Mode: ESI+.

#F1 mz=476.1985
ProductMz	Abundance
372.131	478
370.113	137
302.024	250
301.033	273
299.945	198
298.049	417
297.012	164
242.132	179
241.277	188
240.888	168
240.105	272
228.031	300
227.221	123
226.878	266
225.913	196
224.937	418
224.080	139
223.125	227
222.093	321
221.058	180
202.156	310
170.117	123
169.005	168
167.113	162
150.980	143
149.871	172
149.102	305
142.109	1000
No annotation. Retention time: 34.5 min.

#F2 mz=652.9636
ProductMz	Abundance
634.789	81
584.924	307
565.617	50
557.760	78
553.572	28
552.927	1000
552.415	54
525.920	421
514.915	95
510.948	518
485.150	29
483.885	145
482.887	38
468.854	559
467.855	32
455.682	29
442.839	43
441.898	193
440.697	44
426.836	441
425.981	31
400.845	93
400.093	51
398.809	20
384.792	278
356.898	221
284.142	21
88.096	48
Reads as inorganic or metal-containing ion. Estimated probability 0.65. Retention time: 34.5 min.

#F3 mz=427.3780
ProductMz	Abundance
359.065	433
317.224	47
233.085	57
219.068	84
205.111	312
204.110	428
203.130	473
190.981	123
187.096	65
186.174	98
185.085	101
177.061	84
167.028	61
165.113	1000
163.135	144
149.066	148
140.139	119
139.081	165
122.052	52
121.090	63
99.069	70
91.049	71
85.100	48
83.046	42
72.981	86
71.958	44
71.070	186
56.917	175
The ion is C26H51O4+. A better scan would help confirm this. Much of the strong signal is not assigned to this ion. Retention time: 34.5 min.

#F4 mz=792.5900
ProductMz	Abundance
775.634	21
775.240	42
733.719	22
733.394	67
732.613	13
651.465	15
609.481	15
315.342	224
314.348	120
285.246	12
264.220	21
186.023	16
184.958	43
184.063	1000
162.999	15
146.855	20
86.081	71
Tentative composition C46H83NO7P+. Retention time: 34.5 min.

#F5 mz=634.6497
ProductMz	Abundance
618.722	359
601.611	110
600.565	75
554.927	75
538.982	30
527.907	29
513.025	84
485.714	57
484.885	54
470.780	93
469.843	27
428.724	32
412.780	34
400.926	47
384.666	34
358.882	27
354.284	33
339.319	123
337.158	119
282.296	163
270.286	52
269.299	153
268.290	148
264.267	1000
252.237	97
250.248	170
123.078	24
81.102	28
Tentative composition C42H84NO2+. Retention time: 34.5 min.

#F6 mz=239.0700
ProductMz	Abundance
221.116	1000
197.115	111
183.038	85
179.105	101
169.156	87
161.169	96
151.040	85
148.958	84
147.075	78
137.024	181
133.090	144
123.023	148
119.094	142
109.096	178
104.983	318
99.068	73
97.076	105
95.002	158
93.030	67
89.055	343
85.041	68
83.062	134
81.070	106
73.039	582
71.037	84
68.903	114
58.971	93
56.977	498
No confident match or formula. Retention time: 34.5 min.

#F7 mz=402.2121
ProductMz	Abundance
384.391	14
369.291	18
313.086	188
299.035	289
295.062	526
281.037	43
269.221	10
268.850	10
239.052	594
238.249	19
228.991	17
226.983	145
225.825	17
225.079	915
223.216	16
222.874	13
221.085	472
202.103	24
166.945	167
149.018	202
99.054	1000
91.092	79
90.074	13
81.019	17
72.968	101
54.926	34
Reads as siloxane background ion. A better scan would help confirm this. Estimated probability 0.93. Retention time: 34.5 min.

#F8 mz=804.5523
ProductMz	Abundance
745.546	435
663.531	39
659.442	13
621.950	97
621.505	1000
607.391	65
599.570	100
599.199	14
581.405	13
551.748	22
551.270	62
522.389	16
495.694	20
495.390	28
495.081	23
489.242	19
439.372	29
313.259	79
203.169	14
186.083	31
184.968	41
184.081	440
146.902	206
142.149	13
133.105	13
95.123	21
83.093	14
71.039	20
The ion is C44H80NNaO8P+. A better scan would help confirm this. Retention time: 34.5 min.

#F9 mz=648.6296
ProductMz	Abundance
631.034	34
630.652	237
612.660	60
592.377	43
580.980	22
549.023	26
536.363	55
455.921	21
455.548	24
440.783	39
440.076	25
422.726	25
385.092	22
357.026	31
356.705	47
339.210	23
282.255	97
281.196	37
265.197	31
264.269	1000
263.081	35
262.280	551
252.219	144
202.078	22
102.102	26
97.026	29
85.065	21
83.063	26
Tentative composition C42H82NO3+. Retention time: 34.5 min.

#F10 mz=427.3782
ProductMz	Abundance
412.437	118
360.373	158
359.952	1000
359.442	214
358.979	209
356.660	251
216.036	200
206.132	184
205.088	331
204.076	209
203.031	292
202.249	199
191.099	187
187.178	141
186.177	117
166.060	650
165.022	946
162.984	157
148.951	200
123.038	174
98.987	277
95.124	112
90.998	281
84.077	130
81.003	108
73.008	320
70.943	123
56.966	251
The ion is C26H51O4+. A better scan would help confirm this. Much of the strong signal is not assigned to this ion. Retention time: 34.5 min.

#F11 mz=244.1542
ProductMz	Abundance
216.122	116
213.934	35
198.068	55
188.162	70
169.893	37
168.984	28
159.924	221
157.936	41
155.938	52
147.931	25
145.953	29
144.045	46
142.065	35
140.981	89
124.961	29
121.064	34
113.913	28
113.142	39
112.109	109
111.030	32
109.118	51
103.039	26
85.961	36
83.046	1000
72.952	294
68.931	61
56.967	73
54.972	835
Precursor loses C2H4 to 216.122. Tentative composition C12H22NO4+. A better scan would help confirm this. Much of the strong signal is not assigned to this ion. Retention time: 34.5 min.

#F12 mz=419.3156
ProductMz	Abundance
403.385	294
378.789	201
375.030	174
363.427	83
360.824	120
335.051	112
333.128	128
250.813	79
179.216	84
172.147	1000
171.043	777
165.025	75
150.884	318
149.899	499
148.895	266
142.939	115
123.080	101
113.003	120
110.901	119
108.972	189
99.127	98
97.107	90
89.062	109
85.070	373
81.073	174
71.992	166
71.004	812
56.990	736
Tentative composition C26H43O4+. Much of the strong signal is not assigned to this ion. Retention time: 34.5 min.

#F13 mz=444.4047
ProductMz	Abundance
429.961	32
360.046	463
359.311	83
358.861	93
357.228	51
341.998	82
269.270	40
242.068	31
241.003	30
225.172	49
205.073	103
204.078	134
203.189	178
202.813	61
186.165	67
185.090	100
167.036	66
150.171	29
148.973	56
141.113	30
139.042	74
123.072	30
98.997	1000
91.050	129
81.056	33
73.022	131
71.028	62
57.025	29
The ion is C26H54NO4+. A better scan would help confirm this. Much of the strong signal is not assigned to this ion. Retention time: 34.5 min.

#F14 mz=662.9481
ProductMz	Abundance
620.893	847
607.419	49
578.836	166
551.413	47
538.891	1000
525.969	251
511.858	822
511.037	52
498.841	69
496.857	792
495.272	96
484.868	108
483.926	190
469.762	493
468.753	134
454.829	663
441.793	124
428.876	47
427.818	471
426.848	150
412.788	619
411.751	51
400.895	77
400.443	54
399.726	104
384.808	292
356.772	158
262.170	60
Reads as inorganic or metal-containing ion. Estimated probability 0.65. Retention time: 34.5 min.

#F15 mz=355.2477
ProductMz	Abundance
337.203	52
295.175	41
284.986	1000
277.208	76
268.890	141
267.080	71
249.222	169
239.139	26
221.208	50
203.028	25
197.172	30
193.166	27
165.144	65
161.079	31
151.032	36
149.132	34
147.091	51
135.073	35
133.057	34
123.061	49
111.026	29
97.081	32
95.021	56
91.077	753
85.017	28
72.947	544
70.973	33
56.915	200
Tentative composition C20H35O5+. Another ion of the same compound would help confirm this. Much of the strong signal is not assigned to this ion. Retention time: 34.5 min.

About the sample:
Species: Homo sapiens
Acquired on: Orbitrap Eclipse
Sample metadata: method: MS/MS in quadrupole linear ion trap; material: plasma (NIST SRM 1950 reference material)
Study: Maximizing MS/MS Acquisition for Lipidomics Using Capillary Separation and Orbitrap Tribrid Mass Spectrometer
Keywords: lipidomics, nanoLC, tribrid instrument
